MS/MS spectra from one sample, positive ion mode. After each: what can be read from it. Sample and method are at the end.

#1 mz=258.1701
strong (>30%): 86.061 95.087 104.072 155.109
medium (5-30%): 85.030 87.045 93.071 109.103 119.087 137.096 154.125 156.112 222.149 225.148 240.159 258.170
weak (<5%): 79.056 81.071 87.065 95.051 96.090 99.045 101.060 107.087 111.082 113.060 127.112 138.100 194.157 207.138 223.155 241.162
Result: The ion is C13H24NO4+. A better scan would help confirm this. Some main peaks are unassigned, so the spectrum may be mixed. It comes off at 3.1 min.

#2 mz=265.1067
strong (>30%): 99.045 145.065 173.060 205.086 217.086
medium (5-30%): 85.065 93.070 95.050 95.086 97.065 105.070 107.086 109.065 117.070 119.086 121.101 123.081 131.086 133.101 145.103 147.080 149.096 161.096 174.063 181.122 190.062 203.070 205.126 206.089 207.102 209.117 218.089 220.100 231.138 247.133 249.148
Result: C14H17O5+; most likely C14H16O5 as [M+H]+. No structure assigned. It comes off at 3.4 min.
Peak formulas, by exact mass: 85.065 = C5H9O+ | 93.070 = C7H9+ | 95.050 = C6H7O+ | 95.086 = C7H11+ | 97.065 = C6H9O+ | 99.045 = C5H7O2+ | 105.070 = C8H9+ | 107.086 = C8H11+ | 109.065 = C7H9O+ | 117.070 = C9H9+ | 119.086 = C9H11+ | 131.086 = C10H11+ | 133.101 = C10H13+ | 145.065 = C10H9O+ | 147.080 = C10H11O+ | 149.096 = C10H13O+ | 161.096 = C11H13O+ | 173.060 = C11H9O2+ (C3H8O3 lost) | 181.122 = C11H17O2+ (C3O3 lost) | 190.062 = C11H10O3+• | 203.070 = C12H11O3+ (C2H6O2 lost) | 205.086 = C12H13O3+ (C2H4O2 lost) | 207.102 = C12H15O3+ (C2H2O2 lost) | 209.117 = C12H17O3+ (C2O2 lost) | 217.086 = C13H13O3+ (CH4O2 lost)

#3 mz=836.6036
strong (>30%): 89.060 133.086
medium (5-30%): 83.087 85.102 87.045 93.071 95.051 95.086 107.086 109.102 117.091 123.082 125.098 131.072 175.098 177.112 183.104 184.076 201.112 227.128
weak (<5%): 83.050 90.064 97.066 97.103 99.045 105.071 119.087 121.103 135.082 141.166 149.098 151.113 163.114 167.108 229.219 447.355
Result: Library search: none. No formula scored well. Small ions: 133.086 C6H13O3+, 117.091 C6H13O2+, 109.102 C8H13+, 107.086 C8H11+, 95.086 C7H11+, 89.060 C4H9O2+, 87.045 C4H7O2+, 85.102 C6H13+. It comes off at 5.2 min.

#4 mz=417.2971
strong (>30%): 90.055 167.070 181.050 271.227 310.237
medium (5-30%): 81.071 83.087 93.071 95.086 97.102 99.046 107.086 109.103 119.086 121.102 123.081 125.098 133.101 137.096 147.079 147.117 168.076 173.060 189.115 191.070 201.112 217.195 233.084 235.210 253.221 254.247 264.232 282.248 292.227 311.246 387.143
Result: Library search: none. No formula scored well. Small ions: 147.117 C11H15+, 137.096 C9H13O+, 133.101 C10H13+, 119.086 C9H11+, 107.086 C8H11+, 97.102 C7H13+, 95.086 C7H11+, 90.055 C3H8NO2+. It comes off at 4.0 min.

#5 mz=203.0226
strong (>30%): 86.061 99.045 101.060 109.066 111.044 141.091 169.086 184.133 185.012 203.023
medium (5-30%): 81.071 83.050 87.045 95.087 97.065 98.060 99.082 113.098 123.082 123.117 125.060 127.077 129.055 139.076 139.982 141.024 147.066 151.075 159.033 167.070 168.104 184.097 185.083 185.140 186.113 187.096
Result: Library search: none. No formula scored well. Mass differences fit H2O to 185.012, CO2 to 159.033. Small ions: 111.044 C6H7O2+, 99.045 C5H7O2+, 98.060 C5H8NO+, 87.045 C4H7O2+, 86.061 C4H8NO+, 83.050 C5H7O+. It comes off at 0.9 min.

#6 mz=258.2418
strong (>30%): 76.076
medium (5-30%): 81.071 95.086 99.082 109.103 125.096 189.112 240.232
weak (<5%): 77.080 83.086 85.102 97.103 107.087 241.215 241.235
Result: C15H32NO2+; most likely C15H31NO2 as [M+H]+. No structure assigned. A better scan would help confirm this. It comes off at 5.1 min.
Peak formulas, by exact mass: 76.076 = C3H10NO+ | 83.086 = C6H11+ | 95.086 = C7H11+ | 240.232 = C15H30NO+ (H2O lost)

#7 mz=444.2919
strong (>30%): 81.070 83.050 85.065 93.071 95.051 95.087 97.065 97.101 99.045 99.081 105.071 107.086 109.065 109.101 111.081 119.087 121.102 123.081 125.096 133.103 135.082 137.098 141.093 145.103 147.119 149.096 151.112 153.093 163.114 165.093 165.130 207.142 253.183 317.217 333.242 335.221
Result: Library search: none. No formula scored well. Small ions: 151.112 C10H15O+, 111.081 C7H11O+, 109.101 C8H13+, 109.065 C7H9O+, 107.086 C8H11+, 99.081 C6H11O+, 97.101 C7H13+, 97.065 C6H9O+, 85.065 C5H9O+, 83.050 C5H7O+, 81.070 C6H9+. It comes off at 4.5 min.

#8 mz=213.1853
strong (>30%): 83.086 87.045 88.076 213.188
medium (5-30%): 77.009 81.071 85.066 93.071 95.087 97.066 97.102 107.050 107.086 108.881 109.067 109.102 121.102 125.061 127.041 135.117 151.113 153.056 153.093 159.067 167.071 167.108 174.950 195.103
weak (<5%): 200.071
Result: C13H25O2+; most likely C13H24O2 as [M+H]+. No structure assigned. It comes off at 0.1 min.

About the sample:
Listed for the study as a whole: Homo sapiens, environmental samples
Mass spectrometer: Orbitrap (Q-Exactive)
Study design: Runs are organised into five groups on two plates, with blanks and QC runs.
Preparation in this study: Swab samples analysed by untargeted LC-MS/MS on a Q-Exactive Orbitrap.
Material: swab
Accession: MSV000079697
